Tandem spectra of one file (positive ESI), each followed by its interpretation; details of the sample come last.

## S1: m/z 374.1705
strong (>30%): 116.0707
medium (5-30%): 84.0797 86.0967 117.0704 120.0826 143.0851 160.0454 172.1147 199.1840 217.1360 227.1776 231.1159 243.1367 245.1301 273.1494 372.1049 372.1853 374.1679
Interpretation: C19H24N3O5+; most likely C19H23N3O5 as [M+H]+. No structure assigned. This scan alone may not settle the call. Observed at 3.1 min.
Structure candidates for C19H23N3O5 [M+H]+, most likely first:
  14% O=C1CCC(C(=O)NC(Cc2ccccc2)C(=O)N2CCCC2C(=O)O)N1
  3% C=C(NC(C)=O)C(=O)NC(Cc1ccccc1)C(=O)N1CCCC1C(=O)O (in silico)
  3% O=C(NC(Cc1ccc(O)cc1)C(=O)N1CCCC1C(=O)O)C1C=CCN1 (in silico)
  80% something else
Peak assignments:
  84.0797 C5H10N+
  86.0967 C5H12N+
  116.0707 C5H10NO2+
  117.0704 C9H9+
  143.0851 C11H11+
  227.1776 C17H23+
  231.1159 C18H15+
  243.1367 C16H19O2+
  245.1301 C14H17N2O2+
  273.1494 C17H21O3+
  374.1679 precursor

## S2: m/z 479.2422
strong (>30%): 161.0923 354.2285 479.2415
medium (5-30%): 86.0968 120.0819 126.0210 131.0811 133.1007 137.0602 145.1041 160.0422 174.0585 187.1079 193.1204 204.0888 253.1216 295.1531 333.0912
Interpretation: Tentative composition C21H36N4NaO7+. Another ion of the same compound would help confirm this. Observed at 3.0 min.
Peak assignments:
  86.0968 C5H12N+
  120.0819 C8H10N+
  131.0811 C5H11N2O2+
  133.1007 C10H13+
  137.0602 C8H9O2+
  333.0912 C15H18NaO7+
  479.2415 precursor

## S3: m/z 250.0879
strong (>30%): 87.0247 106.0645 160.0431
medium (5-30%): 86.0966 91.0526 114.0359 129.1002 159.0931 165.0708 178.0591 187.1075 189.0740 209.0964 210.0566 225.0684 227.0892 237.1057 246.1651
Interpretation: By mass alone: 86.0966 C5H12N+. Commonly read as 86.0966 (leucine or isoleucine immonium), though other structures fit. Candidate ion formulas, none certain: C13H16NO2S+ (53% of fragment height). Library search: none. Observed at 3.0 min.

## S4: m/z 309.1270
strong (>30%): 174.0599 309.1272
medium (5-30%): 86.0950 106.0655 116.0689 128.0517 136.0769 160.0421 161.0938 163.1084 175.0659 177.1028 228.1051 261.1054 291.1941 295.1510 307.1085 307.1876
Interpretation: [M+H]+ of C15H20N2O3S, probably benzylpenilloic acid, CC1(C)SC(CNC(=O)Cc2ccccc2)NC1C(=O)O. Observed at 3.0 min.
Structure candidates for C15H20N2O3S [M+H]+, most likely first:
  71% benzylpenilloic acid, CC1(C)SC(CNC(=O)Cc2ccccc2)NC1C(=O)O
  29% something else
Peak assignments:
  86.0950 C5H12N+
  106.0655 C7H8N+
  116.0689 C5H10NO2+
  128.0517 C6H10NS+
  136.0769 C8H10NO+ from *NC(=O)Cc1ccccc1
  160.0421 C6H10NO2S+ from *C1NC(C(=O)O)C(C)(C)S1
  163.1084 C6H15N2O3+
  174.0599 C7H12NO2S+ from *CC1NC(C(=O)O)C(C)(C)S1
  177.1028 C10H13N2O+
  228.1051 C11H18NO2S+ (loss of C4H3NO)
  261.1054 C14H17N2OS+ (loss of CH4O2)
  309.1272 precursor

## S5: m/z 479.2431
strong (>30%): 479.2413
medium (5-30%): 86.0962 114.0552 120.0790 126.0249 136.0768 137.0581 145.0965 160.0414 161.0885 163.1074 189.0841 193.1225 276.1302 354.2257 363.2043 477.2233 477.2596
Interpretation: By mass alone: 114.0552 C5H8NO2+, 86.0962 C5H12N+. Commonly read as 86.0962 (leucine or isoleucine immonium), though other structures fit. Formula: undetermined. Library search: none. Observed at 3.0 min.

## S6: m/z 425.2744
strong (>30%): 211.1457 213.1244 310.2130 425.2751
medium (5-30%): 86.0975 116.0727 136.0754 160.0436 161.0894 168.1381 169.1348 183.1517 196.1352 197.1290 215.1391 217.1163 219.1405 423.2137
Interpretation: Tentative composition C21H37N4O5+. This scan alone may not settle the call. Observed at 3.1 min.
Peak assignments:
  86.0975 C5H12N+
  136.0754 C8H10NO+
  168.1381 C10H18NO+
  169.1348 C9H17N2O+
  197.1290 C10H17N2O2+
  213.1244 C10H17N2O3+
  215.1391 C10H19N2O3+
  217.1163 C9H17N2O4+
  310.2130 C16H28N3O3+
  425.2751 precursor

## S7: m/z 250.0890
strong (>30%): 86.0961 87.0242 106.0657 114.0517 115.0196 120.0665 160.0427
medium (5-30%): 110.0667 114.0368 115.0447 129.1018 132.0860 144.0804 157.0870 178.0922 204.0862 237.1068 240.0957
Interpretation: Candidate ion formulas, none certain: C13H16NO2S+ (51% of fragment height). The first would be C13H15NO2S as [M+H]+. If C13H16NO2S+: assigned ions: 160.0427 C6H10NO2S+, 144.0804 C10H10N+, 115.0196 C5H7OS+, 114.0368 C5H8NS+, 106.0657 C7H8N+, 86.0961 C5H12N+. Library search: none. Observed at 3.0 min.

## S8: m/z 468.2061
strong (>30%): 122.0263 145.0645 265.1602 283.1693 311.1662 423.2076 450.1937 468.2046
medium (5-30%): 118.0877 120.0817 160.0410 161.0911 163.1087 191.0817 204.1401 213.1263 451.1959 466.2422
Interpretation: Precursor loses H2O to 450.1937. By mass alone: 118.0877 C5H12NO2+. Formula: undetermined. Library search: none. Observed at 3.1 min.

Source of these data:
Organism or sample type: Mus musculus
Instrument: maXis
Preparation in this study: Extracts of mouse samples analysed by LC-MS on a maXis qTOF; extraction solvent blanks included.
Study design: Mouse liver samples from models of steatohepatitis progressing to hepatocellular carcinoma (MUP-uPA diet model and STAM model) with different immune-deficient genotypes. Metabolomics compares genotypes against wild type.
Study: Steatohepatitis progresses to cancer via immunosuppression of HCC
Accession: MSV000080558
